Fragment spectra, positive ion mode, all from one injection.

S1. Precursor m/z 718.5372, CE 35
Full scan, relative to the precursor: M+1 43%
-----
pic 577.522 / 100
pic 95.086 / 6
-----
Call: The ion is C39H77NO8P+. A better scan would help confirm this. Retention time: 463 s.

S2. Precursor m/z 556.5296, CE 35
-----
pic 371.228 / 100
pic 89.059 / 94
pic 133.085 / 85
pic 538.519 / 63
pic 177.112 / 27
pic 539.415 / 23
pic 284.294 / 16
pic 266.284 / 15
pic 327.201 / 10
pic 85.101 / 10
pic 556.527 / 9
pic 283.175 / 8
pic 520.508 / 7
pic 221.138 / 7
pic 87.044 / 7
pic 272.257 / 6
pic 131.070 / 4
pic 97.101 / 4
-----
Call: C34H70NO4+; most likely C34H69NO4 as [M+H]+. No structure assigned. Estimated probability 0.93. The spectrum may be mixed. Retention time: 463 s.
Peaks:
  85.101: C6H13+
  87.044: C4H7O2+
  97.101: C7H13+
  131.070: C6H11O3+
  266.284: C18H36N+
  272.257: C16H34NO2+
  284.294: C18H38NO+
  520.508: C34H66NO2+ (2 H2O lost)
  538.519: C34H68NO3+ (H2O lost)
  556.527: C34H70NO4+ precursor

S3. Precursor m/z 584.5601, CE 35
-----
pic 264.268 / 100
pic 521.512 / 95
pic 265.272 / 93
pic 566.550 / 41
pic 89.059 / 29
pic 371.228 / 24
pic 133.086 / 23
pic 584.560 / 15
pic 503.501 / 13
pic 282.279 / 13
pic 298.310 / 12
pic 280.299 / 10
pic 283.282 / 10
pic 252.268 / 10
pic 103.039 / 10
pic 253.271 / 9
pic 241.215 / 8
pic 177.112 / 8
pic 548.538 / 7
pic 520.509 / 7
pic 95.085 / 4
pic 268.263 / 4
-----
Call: Tentatively the lipid Cer 36:0;O3 (C36H73NO4, [M+H]+). Estimated probability 0.51. The spectrum may be mixed. Retention time: 463 s.
Peaks:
  95.085: C7H11+
  103.039: C4H7O3+
  241.215: C15H29O2+
  252.268: C17H34N+
  264.268: C18H34N+
  268.263: C17H34NO+
  280.299: C19H38N+
  282.279: C18H36NO+
  298.310: C19H40NO+
  548.538: C36H70NO2+ (2 H2O lost)
  566.550: C36H72NO3+ (H2O lost)
  584.560: C36H74NO4+ precursor

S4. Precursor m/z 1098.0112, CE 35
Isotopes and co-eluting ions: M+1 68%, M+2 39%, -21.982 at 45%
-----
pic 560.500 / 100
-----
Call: The ion is C68H134N2NaO6+. Another ion of the same compound would help confirm this. Some main peaks are unassigned, so the spectrum may be mixed. Retention time: 463 s.

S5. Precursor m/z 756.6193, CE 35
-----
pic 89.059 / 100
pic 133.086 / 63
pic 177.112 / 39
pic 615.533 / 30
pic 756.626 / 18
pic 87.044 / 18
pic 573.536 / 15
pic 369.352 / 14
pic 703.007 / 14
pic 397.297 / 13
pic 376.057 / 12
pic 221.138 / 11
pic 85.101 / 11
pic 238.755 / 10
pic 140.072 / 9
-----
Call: Small ions: 89.059 C4H9O2+, 87.044 C4H7O2+, 85.101 C6H13+. Commonly read as 89.059 (polyethylene glycol unit), though other structures fit. Formula: undetermined. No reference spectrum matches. The spectrum may be mixed. Retention time: 464 s.

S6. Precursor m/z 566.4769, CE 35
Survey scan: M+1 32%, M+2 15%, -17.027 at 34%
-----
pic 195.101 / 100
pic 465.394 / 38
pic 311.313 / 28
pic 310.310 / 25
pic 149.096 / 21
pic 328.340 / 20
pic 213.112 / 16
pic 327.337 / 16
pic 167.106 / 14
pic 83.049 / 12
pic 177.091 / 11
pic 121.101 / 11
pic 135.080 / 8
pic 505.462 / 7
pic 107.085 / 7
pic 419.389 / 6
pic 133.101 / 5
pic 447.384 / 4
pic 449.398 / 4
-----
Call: Ion formula probably C34H64NO5+. Estimated probability 0.71. Retention time: 464 s.
Peaks:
  83.049: C5H7O+
  107.085: C8H11+
  121.101: C9H13+
  135.080: C9H11O+
  149.096: C10H13O+
  167.106: C10H15O2+
  177.091: C11H13O2+
  195.101: C11H15O3+
  213.112: C11H17O4+
  310.310: C20H40NO+
  447.384: C29H51O3+
  449.398: C29H53O3+
  465.394: C29H53O4+
  505.462: C33H61O3+ (CH3NO2 lost)

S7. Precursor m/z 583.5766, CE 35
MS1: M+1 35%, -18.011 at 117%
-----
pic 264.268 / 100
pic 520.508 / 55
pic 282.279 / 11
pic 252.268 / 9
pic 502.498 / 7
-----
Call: Tentatively the lipid Cer 36:1;O2 (C36H71NO3, [M+NH4]+). Estimated probability 0.62. Retention time: 465 s.
Peaks:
  252.268: C17H34N+
  264.268: C18H34N+
  282.279: C18H36NO+
  502.498: C34H64NO+ (C2H11NO2 lost)
  520.508: C34H66NO2+ (C2H9NO lost)

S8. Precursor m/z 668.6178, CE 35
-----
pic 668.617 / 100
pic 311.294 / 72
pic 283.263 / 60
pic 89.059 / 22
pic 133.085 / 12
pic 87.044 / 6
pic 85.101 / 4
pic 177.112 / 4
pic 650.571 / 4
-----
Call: Ion formula probably C41H82NO5+. Estimated probability 0.78. The spectrum may be mixed. Retention time: 465 s.
Peaks:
  85.101: C6H13+
  87.044: C4H7O2+
  283.263: C18H35O2+
  311.294: C20H39O2+
  668.617: C41H82NO5+ precursor

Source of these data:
Species: Homo sapiens
Instrument: Obitrap ID-X Tribrid
Sample: method: reversed-phase C18, positive ESI, lipidomics; material: tibial bone; decomposition stage: Skeletonised; time: 219 days post-mortem; clinical group: deceased body donor
Title: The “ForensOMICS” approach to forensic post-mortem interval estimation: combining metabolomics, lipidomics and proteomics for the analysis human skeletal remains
